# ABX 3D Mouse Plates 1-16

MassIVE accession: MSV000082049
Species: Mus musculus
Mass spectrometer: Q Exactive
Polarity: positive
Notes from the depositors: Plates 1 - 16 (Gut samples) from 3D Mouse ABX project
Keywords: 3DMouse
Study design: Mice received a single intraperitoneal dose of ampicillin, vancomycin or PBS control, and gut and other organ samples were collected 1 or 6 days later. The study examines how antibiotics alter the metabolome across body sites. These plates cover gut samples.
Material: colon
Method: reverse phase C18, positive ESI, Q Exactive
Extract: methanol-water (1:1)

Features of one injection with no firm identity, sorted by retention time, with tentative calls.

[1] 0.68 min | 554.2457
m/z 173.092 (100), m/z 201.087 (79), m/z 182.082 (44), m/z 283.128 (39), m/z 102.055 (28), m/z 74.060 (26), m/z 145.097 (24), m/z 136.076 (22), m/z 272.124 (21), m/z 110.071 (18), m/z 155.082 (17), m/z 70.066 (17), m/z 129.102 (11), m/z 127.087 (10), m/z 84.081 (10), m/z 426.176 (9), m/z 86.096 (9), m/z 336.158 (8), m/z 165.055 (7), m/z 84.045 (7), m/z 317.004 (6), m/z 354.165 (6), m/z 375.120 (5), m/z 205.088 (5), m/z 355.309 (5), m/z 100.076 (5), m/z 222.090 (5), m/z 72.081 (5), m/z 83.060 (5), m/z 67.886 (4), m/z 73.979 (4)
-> Best ion formula, uncertain: C22H37N5NaO10+. This ion alone may not settle the call. Estimated probability 0.61.
Peak formulas, by exact mass: 272.124: C11H18N3O5+ | 222.090: C13H13NNaO+ | 201.087: C8H13N2O4+ | 182.082: C9H12NO3+ | 173.092: C7H13N2O3+ | 165.055: C9H9O3+ | 155.082: C7H11N2O2+ | 145.097: C6H13N2O2+ | 136.076: C8H10NO+ | 127.087: C6H11N2O+ | 110.071: C5H8N3+ | 102.055: C4H8NO2+ | 100.076: C5H10NO+ | 86.096: C5H12N+ | 84.081: C5H10N+ | 84.045: C4H6NO+ | 83.060: C4H7N2+ | 74.060: C3H8NO+ | 72.081: C4H10N+ | 70.066: C4H8N+

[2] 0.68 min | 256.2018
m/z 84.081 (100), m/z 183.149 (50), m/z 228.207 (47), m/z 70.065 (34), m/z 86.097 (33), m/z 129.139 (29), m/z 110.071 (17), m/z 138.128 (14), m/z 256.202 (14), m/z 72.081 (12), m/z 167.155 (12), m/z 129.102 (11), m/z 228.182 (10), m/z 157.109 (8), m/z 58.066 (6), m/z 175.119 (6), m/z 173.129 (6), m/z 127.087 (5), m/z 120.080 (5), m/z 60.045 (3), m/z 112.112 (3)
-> Best ion formula, uncertain: C13H26N3O2+. Estimated probability 0.71.
Peak formulas, by exact mass: 256.202: precursor | 228.207: C12H26N3O+ (loss of CO) | 183.149: C10H19N2O+ (loss of C3H7NO) | 173.129: C8H17N2O2+ (loss of C5H9N) | 167.155: C10H19N2+ (loss of C3H7NO2) | 138.128: C9H16N+ | 129.139: C7H17N2+ | 127.087: C6H11N2O+ | 120.080: C8H10N+ | 110.071: C5H8N3+ | 86.097: C5H12N+ | 84.081: C5H10N+ | 72.081: C4H10N+ | 70.065: C4H8N+ | 58.066: C3H8N+

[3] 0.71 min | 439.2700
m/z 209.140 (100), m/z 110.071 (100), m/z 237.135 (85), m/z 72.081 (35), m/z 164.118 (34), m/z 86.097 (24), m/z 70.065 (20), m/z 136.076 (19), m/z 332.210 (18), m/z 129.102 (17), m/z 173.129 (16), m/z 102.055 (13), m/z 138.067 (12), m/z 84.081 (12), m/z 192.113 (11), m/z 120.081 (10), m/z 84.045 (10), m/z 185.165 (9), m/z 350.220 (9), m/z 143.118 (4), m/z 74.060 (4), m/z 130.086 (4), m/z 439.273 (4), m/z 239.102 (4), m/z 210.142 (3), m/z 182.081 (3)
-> Small ions: 173.129 C8H17N2O2+, 164.118 C9H14N3+, 136.076 C8H10NO+, 120.081 C8H10N+, 110.071 C5H8N3+, 102.055 C4H8NO2+, 86.097 C5H12N+, 84.081 C5H10N+, 84.045 C4H6NO+, 72.081 C4H10N+, 70.065 C4H8N+. Possible markers: 136.076 (tyrosine immonium), 110.071 (histidine immonium), 86.097 (leucine or isoleucine immonium). Tentative formulas, best first: C25H35N4O3+ 0.35.

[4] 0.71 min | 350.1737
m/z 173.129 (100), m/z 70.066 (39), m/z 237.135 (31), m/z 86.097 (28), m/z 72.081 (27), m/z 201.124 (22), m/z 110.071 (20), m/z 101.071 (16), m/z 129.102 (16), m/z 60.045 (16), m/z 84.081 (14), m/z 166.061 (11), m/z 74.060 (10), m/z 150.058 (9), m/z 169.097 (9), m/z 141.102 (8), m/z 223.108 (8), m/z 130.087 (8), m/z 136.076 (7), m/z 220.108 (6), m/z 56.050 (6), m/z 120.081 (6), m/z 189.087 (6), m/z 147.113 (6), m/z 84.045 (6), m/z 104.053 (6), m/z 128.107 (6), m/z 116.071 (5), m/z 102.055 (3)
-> C14H28N3O5S+; most likely C14H27N3O5S as [M+H]+. No structure assigned. Likely class: Carboxylic acids and derivatives. Estimated probability 0.95.
Structure candidates for C14H27N3O5S [M+H]+, most likely first: Ser-Ile-Met, CCC(C)C(NC(=O)C(N)CO)C(=O)NC(CCSC)C(=O)O (0.30) | Ser-Leu-Met, CSCCC(NC(=O)C(CC(C)C)NC(=O)C(N)CO)C(=O)O (0.16) | something else (0.54)
Peak formulas, by exact mass: 237.135: C13H19NO3+• | 223.108: C11H15N2O3+ | 220.108: C11H14N3O2+ | 201.124: C9H17N2O3+ | 189.087: C7H13N2O4+ | 173.129: C8H17N2O2+ | 169.097: C8H13N2O2+ | 166.061: C7H8N3O2+ | 150.058: C5H12NO2S+ | 147.113: C6H15N2O2+ | 141.102: C7H13N2O+ | 136.076: C8H10NO+ | 130.087: C6H12NO2+ | 128.107: C7H14NO+ | 120.081: C8H10N+ | 116.071: C5H10NO2+ | 110.071: C5H8N3+ | 104.053: C4H10NS+ | 101.071: C4H9N2O+ | 86.097: C5H12N+ | 84.081: C5H10N+ | 84.045: C4H6NO+ | 74.060: C3H8NO+ | 72.081: C4H10N+ | 70.066: C4H8N+ | 60.045: C2H6NO+ | 56.050: C3H6N+

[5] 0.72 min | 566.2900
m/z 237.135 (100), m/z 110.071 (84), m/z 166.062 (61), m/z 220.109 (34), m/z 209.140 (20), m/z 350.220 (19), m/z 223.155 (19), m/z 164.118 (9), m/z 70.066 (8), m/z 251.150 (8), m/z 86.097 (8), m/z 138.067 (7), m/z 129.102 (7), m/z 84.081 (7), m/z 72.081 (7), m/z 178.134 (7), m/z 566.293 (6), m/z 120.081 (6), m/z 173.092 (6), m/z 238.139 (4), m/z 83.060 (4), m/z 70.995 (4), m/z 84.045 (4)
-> Best ion formula, uncertain: C25H40N7O8+. This scan alone may not settle the call. Estimated probability 0.70.
Peak formulas, by exact mass: 566.293: precursor | 237.135: C11H17N4O2+ | 223.155: C11H19N4O+ | 220.109: C11H14N3O2+ | 209.140: C10H17N4O+ | 178.134: C10H16N3+ | 173.092: C7H13N2O3+ | 166.062: C7H8N3O2+ | 164.118: C9H14N3+ | 138.067: C6H8N3O+ | 120.081: C8H10N+ | 110.071: C5H8N3+ | 86.097: C5H12N+ | 84.081: C5H10N+ | 83.060: C4H7N2+ | 72.081: C4H10N+ | 70.066: C4H8N+

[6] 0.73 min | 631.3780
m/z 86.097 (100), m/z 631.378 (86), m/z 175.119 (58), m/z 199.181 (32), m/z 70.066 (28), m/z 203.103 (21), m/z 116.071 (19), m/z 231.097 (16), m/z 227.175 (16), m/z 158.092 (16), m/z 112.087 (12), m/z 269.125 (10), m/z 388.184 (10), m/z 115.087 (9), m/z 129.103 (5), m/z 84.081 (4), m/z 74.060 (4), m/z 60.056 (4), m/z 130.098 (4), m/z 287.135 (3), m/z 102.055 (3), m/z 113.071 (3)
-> C27H51N8O9+; most likely C27H50N8O9 as [M+H]+. No structure assigned. Likely class: Polypeptides. Estimated probability 0.86.
Peak formulas, by exact mass: 631.378: precursor | 388.184: C15H26N5O7+ | 231.097: C9H15N2O5+ | 203.103: C8H15N2O4+ | 199.181: C11H23N2O+ | 175.119: C6H15N4O2+ | 158.092: C6H12N3O2+ | 116.071: C5H10NO2+ | 115.087: C5H11N2O+ | 112.087: C5H10N3+ | 86.097: C5H12N+ | 84.081: C5H10N+ | 74.060: C3H8NO+ | 70.066: C4H8N+

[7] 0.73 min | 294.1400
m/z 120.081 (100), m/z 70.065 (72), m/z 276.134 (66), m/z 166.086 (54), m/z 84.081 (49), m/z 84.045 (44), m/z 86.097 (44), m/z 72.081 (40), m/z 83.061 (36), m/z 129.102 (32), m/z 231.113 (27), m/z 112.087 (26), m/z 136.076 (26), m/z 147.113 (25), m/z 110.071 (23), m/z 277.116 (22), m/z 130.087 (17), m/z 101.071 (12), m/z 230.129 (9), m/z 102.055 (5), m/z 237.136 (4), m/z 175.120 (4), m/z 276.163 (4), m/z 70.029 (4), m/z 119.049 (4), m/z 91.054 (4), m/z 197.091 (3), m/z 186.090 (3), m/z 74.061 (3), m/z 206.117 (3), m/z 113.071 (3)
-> Small ions: 112.087 C5H10N3+, 110.071 C5H8N3+, 101.071 C4H9N2O+, 86.097 C5H12N+, 84.081 C5H10N+, 84.045 C4H6NO+, 83.061 C4H7N2+, 72.081 C4H10N+, 70.065 C4H8N+. Possible markers: 110.071 (histidine immonium), 86.097 (leucine or isoleucine immonium), 84.081 (lysine or pipecolate immonium).

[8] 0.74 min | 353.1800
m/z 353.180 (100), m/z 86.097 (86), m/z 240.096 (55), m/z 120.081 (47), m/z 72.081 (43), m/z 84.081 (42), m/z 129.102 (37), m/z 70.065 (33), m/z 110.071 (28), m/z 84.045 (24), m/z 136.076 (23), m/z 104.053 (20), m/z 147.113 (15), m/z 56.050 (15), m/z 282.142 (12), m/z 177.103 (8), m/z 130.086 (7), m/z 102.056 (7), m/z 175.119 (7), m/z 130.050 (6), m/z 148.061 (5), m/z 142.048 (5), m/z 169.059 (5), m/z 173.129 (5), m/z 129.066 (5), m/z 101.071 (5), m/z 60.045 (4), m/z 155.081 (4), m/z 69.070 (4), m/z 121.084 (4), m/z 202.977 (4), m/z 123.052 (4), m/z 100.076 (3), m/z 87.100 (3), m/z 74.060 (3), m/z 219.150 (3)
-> C14H26N4NaO5+; most likely C14H26N4O5 as [M+Na]+. No structure assigned. This ion alone may not settle the call. Estimated probability 0.84.
Peak formulas, by exact mass: 353.180: precursor | 282.142: C11H21N3NaO4+ (loss of C3H5NO) | 240.096: C8H15N3NaO4+ | 177.103: C10H13N2O+ | 175.119: C6H15N4O2+ | 173.129: C8H17N2O2+ | 169.059: C5H10N2NaO3+ | 155.081: C7H11N2O2+ | 148.061: C5H10NO4+ | 147.113: C6H15N2O2+ | 142.048: C4H9NNaO3+ | 136.076: C8H10NO+ | 130.086: C6H12NO2+ | 130.050: C5H8NO3+ | 129.066: C5H9N2O2+ | 120.081: C8H10N+ | 110.071: C5H8N3+ | 102.056: C4H8NO2+ | 101.071: C4H9N2O+ | 100.076: C5H10NO+ | 86.097: C5H12N+ | 84.081: C5H10N+ | 84.045: C4H6NO+ | 72.081: C4H10N+ | 70.065: C4H8N+ | 69.070: C5H9+ | 60.045: C2H6NO+ | 56.050: C3H6N+

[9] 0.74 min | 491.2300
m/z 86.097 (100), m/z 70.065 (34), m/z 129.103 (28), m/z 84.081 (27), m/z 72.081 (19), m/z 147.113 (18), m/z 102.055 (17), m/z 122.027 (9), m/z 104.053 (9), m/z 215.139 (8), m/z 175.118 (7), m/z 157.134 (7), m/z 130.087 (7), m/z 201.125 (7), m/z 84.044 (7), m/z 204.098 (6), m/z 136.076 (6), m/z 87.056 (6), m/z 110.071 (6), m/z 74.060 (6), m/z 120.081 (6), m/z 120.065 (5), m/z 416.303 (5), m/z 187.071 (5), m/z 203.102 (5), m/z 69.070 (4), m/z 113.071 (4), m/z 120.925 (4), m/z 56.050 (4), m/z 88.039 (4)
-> C19H35N6O7S+; most likely C19H34N6O7S as [M+H]+. No structure assigned. This scan alone may not settle the call. Estimated probability 0.77.
Structure candidates for C19H34N6O7S [M+H]+, most likely first: CSCCC(NC(=O)CNC(=O)C(N)C(C)C)C(=O)NCC(=O)NC(CCC(N)=O)C(=O)O (0.09) | CSCCC(NC(=O)C(NC(=O)CN)C(C)C)C(=O)NCC(=O)NC(CCC(N)=O)C(=O)O (in silico) (0.05) | something else (0.86)
Peak formulas, by exact mass: 215.139: C10H19N2O3+ | 204.098: C7H14N3O4+ | 203.102: C8H15N2O4+ | 187.071: C7H11N2O4+ | 175.118: C6H15N4O2+ | 157.134: C8H17N2O+ | 147.113: C6H15N2O2+ | 136.076: C8H10NO+ | 130.087: C6H12NO2+ | 122.027: C3H8NO2S+ | 120.081: C8H10N+ | 120.065: C4H10NO3+ | 110.071: C5H8N3+ | 104.053: C4H10NS+ | 102.055: C4H8NO2+ | 87.056: C3H7N2O+ | 86.097: C5H12N+ | 84.081: C5H10N+ | 84.044: C4H6NO+ | 74.060: C3H8NO+ | 72.081: C4H10N+ | 70.065: C4H8N+ | 69.070: C5H9+

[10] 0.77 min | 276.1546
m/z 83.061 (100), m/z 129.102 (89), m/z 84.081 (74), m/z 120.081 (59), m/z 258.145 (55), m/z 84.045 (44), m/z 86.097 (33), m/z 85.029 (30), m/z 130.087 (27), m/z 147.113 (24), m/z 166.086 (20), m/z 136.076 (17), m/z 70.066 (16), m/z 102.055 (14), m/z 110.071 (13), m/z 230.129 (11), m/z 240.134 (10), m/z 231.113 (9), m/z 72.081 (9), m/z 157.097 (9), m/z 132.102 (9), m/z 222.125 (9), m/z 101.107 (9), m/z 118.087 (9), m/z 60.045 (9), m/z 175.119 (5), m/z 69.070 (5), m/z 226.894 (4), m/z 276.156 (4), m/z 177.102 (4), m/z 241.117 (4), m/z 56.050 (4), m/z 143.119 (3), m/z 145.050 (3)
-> C11H22N3O5+; most likely C11H21N3O5 as [M+H]+. No structure assigned. This scan alone may not settle the call. Estimated probability 0.79.
Peak formulas, by exact mass: 276.156: precursor | 258.145: C11H20N3O4+ (loss of H2O) | 240.134: C11H18N3O3+ (loss of 2 H2O) | 222.125: C11H16N3O2+ (loss of 3 H2O) | 166.086: C9H12NO2+ | 157.097: C7H13N2O2+ | 147.113: C6H15N2O2+ | 136.076: C8H10NO+ | 132.102: C6H14NO2+ | 130.087: C6H12NO2+ | 120.081: C8H10N+ | 118.087: C5H12NO2+ | 110.071: C5H8N3+ | 102.055: C4H8NO2+ | 101.107: C5H13N2+ | 86.097: C5H12N+ | 85.029: C4H5O2+ | 84.081: C5H10N+ | 84.045: C4H6NO+ | 83.061: C4H7N2+ | 72.081: C4H10N+ | 70.066: C4H8N+ | 69.070: C5H9+ | 60.045: C2H6NO+

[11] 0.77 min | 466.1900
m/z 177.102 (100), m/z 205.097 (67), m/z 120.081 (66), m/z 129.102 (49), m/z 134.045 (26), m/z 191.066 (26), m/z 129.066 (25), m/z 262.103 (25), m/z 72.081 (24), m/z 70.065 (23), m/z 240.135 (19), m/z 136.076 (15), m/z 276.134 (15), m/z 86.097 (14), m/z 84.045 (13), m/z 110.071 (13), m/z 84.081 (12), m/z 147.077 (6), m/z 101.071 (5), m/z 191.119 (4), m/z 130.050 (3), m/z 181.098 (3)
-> Small ions: 147.077 C5H11N2O3+, 136.076 C8H10NO+, 129.066 C5H9N2O2+, 120.081 C8H10N+, 110.071 C5H8N3+, 86.097 C5H12N+, 84.081 C5H10N+, 84.045 C4H6NO+, 72.081 C4H10N+, 70.065 C4H8N+. Possible markers: 136.076 (tyrosine immonium), 120.081 (phenylalanine immonium), 70.065 (proline immonium).

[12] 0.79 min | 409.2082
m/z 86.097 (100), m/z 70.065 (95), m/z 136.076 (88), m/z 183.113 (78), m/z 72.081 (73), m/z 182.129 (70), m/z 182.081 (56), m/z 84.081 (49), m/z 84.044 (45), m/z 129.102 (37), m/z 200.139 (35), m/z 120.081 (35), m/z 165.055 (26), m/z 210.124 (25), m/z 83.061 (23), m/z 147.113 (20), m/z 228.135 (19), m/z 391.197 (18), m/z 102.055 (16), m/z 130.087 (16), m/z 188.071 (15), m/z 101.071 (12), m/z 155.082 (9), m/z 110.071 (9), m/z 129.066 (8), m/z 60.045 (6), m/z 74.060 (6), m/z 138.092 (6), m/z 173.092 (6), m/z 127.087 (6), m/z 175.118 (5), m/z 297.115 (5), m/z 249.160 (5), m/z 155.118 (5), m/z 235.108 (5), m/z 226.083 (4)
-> C19H29N4O6+; most likely C19H28N4O6 as [M+H]+. No structure assigned. This scan alone may not settle the call. Estimated probability 0.88.
Peak formulas, by exact mass: 391.197: C19H27N4O5+ (loss of H2O) | 249.160: C14H21N2O2+ | 235.108: C12H15N2O3+ | 228.135: C10H18N3O3+ | 226.083: C9H12N3O4+ | 210.124: C10H16N3O2+ | 200.139: C9H18N3O2+ | 188.071: C11H10NO2+ | 183.113: C9H15N2O2+ | 182.129: C9H16N3O+ | 182.081: C9H12NO3+ | 175.118: C6H15N4O2+ | 173.092: C7H13N2O3+ | 165.055: C9H9O3+ | 155.118: C8H15N2O+ | 155.082: C7H11N2O2+ | 147.113: C6H15N2O2+ | 138.092: C8H12NO+ | 136.076: C8H10NO+ | 130.087: C6H12NO2+ | 129.066: C5H9N2O2+ | 127.087: C6H11N2O+ | 120.081: C8H10N+ | 110.071: C5H8N3+ | 102.055: C4H8NO2+ | 101.071: C4H9N2O+ | 86.097: C5H12N+ | 84.081: C5H10N+ | 84.044: C4H6NO+ | 83.061: C4H7N2+ | 74.060: C3H8NO+ | 72.081: C4H10N+ | 70.065: C4H8N+ | 60.045: C2H6NO+

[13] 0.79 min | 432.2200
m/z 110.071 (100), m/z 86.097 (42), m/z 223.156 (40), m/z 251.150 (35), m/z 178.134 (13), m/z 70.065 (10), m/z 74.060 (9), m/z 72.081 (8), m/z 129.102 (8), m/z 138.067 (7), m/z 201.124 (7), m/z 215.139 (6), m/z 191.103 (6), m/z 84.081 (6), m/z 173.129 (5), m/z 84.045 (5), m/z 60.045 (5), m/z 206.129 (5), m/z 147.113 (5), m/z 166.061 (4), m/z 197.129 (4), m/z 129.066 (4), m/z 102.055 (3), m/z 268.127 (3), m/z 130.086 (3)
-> Small ions: 173.129 C8H17N2O2+, 110.071 C5H8N3+, 86.097 C5H12N+, 84.081 C5H10N+, 74.060 C3H8NO+, 72.081 C4H10N+, 70.065 C4H8N+. Possible markers: 110.071 (histidine immonium), 86.097 (leucine or isoleucine immonium).

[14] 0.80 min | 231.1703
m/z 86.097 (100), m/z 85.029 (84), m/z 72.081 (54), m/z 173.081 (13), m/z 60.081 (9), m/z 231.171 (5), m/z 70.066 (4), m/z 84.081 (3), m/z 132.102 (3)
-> Tentatively ValylIsoleucine, CCC(C)C(NC(=O)C(N)C(C)C)C(=O)O or a related isomer (C11H22N2O3, [M+H]+). Likely class: Carboxylic acids and derivatives. Estimated probability 0.52.
Peak formulas, by exact mass: 231.171: precursor | 86.097: C5H12N+ | 85.029: C4H5O2+ | 72.081: C4H10N+ | 70.066: C4H8N+ | 60.081: C3H10N+

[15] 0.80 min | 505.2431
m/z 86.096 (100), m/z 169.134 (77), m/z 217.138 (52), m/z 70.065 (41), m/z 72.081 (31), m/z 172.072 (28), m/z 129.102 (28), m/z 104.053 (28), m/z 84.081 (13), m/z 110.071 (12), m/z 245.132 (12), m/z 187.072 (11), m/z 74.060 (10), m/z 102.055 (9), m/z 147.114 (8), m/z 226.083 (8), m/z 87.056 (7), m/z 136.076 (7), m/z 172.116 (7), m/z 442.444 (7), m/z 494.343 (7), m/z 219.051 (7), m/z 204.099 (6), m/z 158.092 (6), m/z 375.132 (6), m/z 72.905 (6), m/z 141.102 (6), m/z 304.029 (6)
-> Small ions: 169.134 C9H17N2O+, 158.092 C6H12N3O2+, 141.102 C7H13N2O+, 110.071 C5H8N3+, 102.055 C4H8NO2+, 87.056 C3H7N2O+, 86.096 C5H12N+, 84.081 C5H10N+, 74.060 C3H8NO+, 72.081 C4H10N+, 70.065 C4H8N+. Possible markers: 86.096 (leucine or isoleucine immonium), 70.065 (proline immonium).

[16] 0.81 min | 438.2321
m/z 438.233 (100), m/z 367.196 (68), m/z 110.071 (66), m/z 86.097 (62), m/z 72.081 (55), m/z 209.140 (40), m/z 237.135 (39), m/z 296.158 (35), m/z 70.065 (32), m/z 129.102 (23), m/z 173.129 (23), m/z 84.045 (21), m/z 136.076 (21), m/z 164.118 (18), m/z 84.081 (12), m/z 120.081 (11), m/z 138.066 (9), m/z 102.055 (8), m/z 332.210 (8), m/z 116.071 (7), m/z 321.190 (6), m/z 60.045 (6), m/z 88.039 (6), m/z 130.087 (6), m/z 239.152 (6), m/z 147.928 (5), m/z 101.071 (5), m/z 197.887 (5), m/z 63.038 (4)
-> Best ion formula, uncertain: C18H33N5NaO6+. This scan alone may not settle the call. Estimated probability 0.71.
Peak formulas, by exact mass: 438.233: precursor | 332.210: C17H26N5O2+ | 321.190: C14H26N4NaO3+ | 239.152: C14H20N2Na+ | 237.135: C11H17N4O2+ | 209.140: C10H17N4O+ | 173.129: C8H17N2O2+ | 164.118: C9H14N3+ | 138.066: C6H8N3O+ | 136.076: C8H10NO+ | 130.087: C6H12NO2+ | 120.081: C8H10N+ | 116.071: C5H10NO2+ | 110.071: C5H8N3+ | 102.055: C4H8NO2+ | 101.071: C4H9N2O+ | 88.039: C3H6NO2+ | 86.097: C5H12N+ | 84.081: C5H10N+ | 84.045: C4H6NO+ | 72.081: C4H10N+ | 70.065: C4H8N+ | 60.045: C2H6NO+
